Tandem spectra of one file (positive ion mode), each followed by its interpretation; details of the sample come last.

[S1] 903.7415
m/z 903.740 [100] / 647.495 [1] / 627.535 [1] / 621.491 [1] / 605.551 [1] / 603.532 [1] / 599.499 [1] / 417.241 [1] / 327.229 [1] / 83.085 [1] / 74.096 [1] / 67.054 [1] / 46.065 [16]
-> Ion formula probably C57H100NaO6+. The call may need more than this one scan.

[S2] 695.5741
m/z 695.573 [100] (precursor) / 328.231 [2] / 327.229 [12] (C20H32NaO2+)
-> A weak lead: CE 20:4, C47H76O2, [M+Na]+. Estimated probability 0.50.

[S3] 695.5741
m/z 695.572 [100] (precursor) / 328.233 [1] / 327.229 [13] (C20H32NaO2+)
-> A weak lead: CE 20:4, C47H76O2, [M+Na]+. Estimated probability 0.50.

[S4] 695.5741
m/z 695.573 [100] (precursor) / 369.350 [1] (C27H45+) / 328.234 [1] / 327.229 [13] (C20H32NaO2+)
-> A weak lead: CE 20:4, C47H76O2, [M+Na]+. Estimated probability 0.52.

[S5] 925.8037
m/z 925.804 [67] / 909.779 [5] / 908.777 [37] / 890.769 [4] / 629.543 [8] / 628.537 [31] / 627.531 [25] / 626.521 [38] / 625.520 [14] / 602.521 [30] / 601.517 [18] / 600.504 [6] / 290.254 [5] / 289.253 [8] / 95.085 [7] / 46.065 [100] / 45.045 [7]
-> Precursor loses NH3 to 908.777. Fragments with one fitting formula: 95.085 C7H11+, 46.065 C2H8N+.

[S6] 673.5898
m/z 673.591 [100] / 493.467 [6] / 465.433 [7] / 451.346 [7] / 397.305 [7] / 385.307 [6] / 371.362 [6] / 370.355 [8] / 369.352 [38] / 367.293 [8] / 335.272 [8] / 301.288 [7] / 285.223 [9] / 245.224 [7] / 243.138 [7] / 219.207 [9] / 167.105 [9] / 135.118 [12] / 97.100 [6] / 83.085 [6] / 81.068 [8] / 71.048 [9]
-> No annotation.

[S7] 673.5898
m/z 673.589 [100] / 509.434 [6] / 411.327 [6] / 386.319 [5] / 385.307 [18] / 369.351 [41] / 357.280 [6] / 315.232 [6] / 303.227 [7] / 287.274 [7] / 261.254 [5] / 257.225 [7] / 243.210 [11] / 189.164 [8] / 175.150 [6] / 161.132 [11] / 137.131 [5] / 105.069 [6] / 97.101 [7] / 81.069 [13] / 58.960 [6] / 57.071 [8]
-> Fragments with one fitting formula: 161.132 C12H17+, 97.101 C7H13+, 81.069 C6H9+.

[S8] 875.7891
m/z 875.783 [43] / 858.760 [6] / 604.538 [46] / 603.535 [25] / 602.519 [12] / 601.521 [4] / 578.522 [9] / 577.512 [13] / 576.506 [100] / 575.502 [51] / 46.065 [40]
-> Ion formula C55H104NO6+; adduct and structure open. The selected precursor is its M+1 isotope peak.

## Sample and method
Source: Homo sapiens
Acquired on: 6545 Q-TOF LC/MS
Study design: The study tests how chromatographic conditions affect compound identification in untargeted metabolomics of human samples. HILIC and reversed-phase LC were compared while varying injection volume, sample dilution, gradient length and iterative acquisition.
This injection: dose: 20 uL injection
Dataset: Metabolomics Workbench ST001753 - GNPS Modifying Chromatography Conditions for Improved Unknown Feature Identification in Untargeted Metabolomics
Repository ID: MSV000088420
